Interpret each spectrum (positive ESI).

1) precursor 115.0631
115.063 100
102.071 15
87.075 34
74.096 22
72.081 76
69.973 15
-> No confident formula. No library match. tR 73 s.

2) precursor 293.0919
293.091 100 C17H13N2O3+ precursor
278.932 6
265.096 24 C16H13N2O2+ (loss of CO)
264.089 33 C16H12N2O2+•
248.094 32 C16H12N2O+•
247.086 13 C16H11N2O+ (loss of CH2O2)
237.103 6 C15H13N2O+ (loss of C2O2)
203.207 6
172.125 6
116.002 6
96.927 7
-> C17H13N2O3+; most likely C17H12N2O3 as [M+H]+. No structure assigned. (p = 0.80). tR 101 s.
Candidates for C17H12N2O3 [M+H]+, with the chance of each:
0.10 OCc1ccc2nc(-c3ccco3)c(-c3ccco3)nc2c1 (in silico)
0.90 none of these

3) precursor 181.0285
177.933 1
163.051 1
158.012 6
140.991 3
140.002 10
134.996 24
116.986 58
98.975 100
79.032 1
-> Probably not a sample metabolite as such: calcium adduct ion, CaC6H9N2O2+. (p = 0.89). tR 53 s.

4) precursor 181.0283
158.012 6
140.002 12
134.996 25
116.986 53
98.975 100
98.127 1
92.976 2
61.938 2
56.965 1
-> Probably not a sample metabolite as such: calcium adduct ion, CaC6H9N2O2+. (p = 0.89). tR 75 s.

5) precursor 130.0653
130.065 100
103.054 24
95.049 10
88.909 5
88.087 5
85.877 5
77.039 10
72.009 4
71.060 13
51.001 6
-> Ion formula C9H8N+; adduct and structure open. Possibly formed in the source. tR 48 s.

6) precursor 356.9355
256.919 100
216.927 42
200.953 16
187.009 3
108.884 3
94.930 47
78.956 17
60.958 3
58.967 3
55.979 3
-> Reads as inorganic or metal-containing ion. (p = 0.80). tR 89 s.

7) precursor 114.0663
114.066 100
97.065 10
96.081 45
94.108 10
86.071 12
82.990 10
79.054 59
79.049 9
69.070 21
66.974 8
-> Ion formula probably C4H8N3O+. This spectrum alone may not be enough to confirm it. tR 81 s.

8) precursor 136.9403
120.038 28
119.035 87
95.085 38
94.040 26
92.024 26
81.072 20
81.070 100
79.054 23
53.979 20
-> No confident formula. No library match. tR 60 s.

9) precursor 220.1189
220.119 100 C10H14N5O+ precursor
213.821 4
178.972 4
148.061 87 C6H6N5+ (loss of C4H8O)
136.061 12 C5H6N5+ (loss of C5H8O)
119.035 6 C5H3N4+ (loss of C5H11NO)
78.956 23
-> Tentatively Zeatin, CC(=CCNc1nc[nH]c2ncnc1-2)CO (C10H13N5O, [M+H]+). Likely class: Imidazopyrimidines. (p = 0.55). tR 91 s.
Candidates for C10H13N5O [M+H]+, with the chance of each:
0.55 Zeatin, CC(=CCNc1nc[nH]c2ncnc1-2)CO
0.09 3-ethyl-1-(7H-purin-6-yl)azetidin-3-ol, CCC1(O)CN(c2ncnc3nc[nH]c23)C1
0.36 none of these

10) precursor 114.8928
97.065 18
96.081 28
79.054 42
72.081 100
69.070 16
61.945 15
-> No confident formula. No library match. tR 81 s.

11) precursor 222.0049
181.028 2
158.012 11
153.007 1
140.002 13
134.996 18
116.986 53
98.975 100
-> Probably not a sample metabolite as such: calcium adduct ion, CaC6H9NO4Na+. (p = 0.94). tR 65 s.

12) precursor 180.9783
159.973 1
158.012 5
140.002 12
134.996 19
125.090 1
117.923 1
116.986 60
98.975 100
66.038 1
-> Reads as inorganic or metal-containing ion. (p = 0.80). tR 68 s.

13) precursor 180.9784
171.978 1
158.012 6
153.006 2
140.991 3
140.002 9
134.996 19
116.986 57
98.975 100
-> Reads as inorganic or metal-containing ion. (p = 0.80). tR 79 s.

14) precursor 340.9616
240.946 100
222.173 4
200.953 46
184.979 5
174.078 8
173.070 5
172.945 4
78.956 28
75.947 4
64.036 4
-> Reads as inorganic or metal-containing ion. (p = 0.80). tR 89 s.

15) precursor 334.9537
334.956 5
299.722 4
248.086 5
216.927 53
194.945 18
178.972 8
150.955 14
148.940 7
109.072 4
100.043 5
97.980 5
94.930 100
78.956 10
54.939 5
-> Reads as inorganic or metal-containing ion. (p = 0.80). tR 94 s.

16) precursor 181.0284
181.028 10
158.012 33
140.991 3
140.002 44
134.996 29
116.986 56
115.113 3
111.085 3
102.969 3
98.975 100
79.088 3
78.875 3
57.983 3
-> Probably not a sample metabolite as such: calcium adduct ion, CaC6H9N2O2+. (p = 0.89). tR 85 s.

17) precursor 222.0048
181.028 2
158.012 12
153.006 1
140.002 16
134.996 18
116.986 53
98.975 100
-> Probably not a sample metabolite as such: calcium adduct ion, CaC6H9NO4Na+. (p = 0.94). tR 82 s.

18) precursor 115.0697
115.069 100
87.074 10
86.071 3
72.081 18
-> Ion formula C4H8N3O+; adduct and structure open. What was isolated is the M+1 isotope of that ion. tR 64 s.

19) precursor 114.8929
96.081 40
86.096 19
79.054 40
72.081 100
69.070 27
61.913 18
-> No confident formula. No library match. tR 56 s.

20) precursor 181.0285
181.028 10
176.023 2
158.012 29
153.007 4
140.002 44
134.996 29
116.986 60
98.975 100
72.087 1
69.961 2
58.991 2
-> Probably not a sample metabolite as such: calcium adduct ion, CaC6H9N2O2+. (p = 0.89). tR 63 s.

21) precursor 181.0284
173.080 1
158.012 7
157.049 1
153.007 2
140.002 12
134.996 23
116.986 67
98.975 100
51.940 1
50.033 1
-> Probably not a sample metabolite as such: calcium adduct ion, CaC6H9N2O2+. (p = 0.89). tR 69 s.

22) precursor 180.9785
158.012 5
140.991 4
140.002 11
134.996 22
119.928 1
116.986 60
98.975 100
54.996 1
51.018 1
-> Reads as inorganic or metal-containing ion. (p = 0.80). tR 53 s.

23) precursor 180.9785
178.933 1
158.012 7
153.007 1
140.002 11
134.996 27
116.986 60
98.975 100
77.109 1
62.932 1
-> Reads as inorganic or metal-containing ion. (p = 0.80). tR 63 s.

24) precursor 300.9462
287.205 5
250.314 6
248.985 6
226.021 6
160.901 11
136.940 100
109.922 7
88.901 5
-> Reads as inorganic or metal-containing ion. (p = 0.65). tR 61 s.

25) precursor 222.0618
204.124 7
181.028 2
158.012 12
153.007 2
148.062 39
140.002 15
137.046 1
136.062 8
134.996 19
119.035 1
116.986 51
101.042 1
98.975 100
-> Ion formula probably C8H8N5O3+. Much of the strong signal is not assigned to this ion. tR 53 s.

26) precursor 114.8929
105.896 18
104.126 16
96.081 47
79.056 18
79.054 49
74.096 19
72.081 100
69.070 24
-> No confident formula. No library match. tR 85 s.

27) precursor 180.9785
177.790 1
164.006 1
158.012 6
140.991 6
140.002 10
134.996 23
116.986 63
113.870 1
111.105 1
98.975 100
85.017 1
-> Reads as inorganic or metal-containing ion. (p = 0.80). tR 57 s.

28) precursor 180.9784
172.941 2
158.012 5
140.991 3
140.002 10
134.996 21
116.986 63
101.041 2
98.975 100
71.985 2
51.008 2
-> Reads as inorganic or metal-containing ion. (p = 0.80). tR 84 s.

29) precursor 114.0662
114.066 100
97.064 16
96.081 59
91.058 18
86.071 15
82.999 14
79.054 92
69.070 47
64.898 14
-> Mass differences fit CO to 86.071. By mass alone: 97.064 C6H9O+, 86.071 C3H8N3+, 69.070 C5H9+. No confident formula. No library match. tR 87 s.

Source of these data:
Instrument: Thermo Fusion
This injection: material: metabolite standards; run type: standard; method: positive ion mode
Data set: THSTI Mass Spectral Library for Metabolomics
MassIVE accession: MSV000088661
